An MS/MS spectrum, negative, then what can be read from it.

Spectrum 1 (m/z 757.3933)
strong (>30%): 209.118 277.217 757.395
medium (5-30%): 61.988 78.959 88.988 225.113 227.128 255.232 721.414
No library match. No formula scored well. CE 27.5.

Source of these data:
Source given for the study: Pleuropterus multiflorus
MS platform: Q Exactive
Project: Reference metabolome of Pleuropterus multiflorus, several tissues, redundant spectra removed
